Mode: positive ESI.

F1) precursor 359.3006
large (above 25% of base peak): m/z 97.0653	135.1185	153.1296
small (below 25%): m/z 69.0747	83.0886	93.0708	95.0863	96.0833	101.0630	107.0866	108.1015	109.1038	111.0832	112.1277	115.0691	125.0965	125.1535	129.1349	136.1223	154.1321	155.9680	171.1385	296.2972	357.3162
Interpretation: Ion formula probably C24H39O2+. Confidence 0.66. Observed at 5.3 min.
Peaks:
  171.1385 C10H19O2+
  135.1185 C10H15+
  125.0965 C8H13O+
  107.0866 C8H11+
  97.0653 C6H9O+
  95.0863 C7H11+
  93.0708 C7H9+

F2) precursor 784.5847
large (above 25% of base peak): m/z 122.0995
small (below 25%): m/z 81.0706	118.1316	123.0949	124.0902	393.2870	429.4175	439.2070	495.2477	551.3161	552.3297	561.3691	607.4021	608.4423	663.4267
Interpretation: Ion formula probably C44H83NO8P+. Much of the strong signal is not assigned to this ion. Observed at 7.0 min.

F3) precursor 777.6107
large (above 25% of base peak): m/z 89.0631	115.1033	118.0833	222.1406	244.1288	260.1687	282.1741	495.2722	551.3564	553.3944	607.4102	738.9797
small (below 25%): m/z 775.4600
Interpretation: Ion formula probably C42H86N2O8P+. Confidence 0.65. Observed at 7.1 min.
Peaks:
  607.4102 C30H60N2O8P+
  553.3944 C27H58N2O7P+
  244.1288 C8H23NO5P+

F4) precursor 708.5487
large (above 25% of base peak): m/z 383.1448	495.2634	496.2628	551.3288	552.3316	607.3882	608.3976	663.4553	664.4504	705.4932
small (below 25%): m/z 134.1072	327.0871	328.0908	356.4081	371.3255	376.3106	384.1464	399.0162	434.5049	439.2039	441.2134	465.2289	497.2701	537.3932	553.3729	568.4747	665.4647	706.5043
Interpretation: Ion formula probably C38H79NO8P+. Another ion of the same compound would help confirm this. Much of the strong signal is not assigned to this ion. Observed at 7.1 min.

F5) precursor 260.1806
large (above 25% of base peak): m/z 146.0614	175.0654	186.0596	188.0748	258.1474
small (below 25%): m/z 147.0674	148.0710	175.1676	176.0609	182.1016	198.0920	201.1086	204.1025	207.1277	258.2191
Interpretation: Probably not a sample metabolite as such: calcium adduct ion, CaC11H28N2O2+. Confidence 0.64. Observed at 7.3 min.

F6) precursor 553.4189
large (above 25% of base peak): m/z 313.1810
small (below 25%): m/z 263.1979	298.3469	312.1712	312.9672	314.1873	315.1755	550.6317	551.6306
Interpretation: Ion formula probably C34H58NaO4+. A better scan would help confirm this. Confidence 0.64. Observed at 7.6 min.
Peaks:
  313.1810 C18H26NaO3+
Structure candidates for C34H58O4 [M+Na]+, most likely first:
  7-tetradecanoyloxyicosa-8,11,14,17-tetraenoic acid, CCC=CCC=CCC=CCC=CC(CCCCCC(=O)O)OC(=O)CCCCCCCCCCCCC 0.24
  none of these 0.76

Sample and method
Organism: Pseudomonas aeruginosa
Mass spectrometer: microTOF LC
This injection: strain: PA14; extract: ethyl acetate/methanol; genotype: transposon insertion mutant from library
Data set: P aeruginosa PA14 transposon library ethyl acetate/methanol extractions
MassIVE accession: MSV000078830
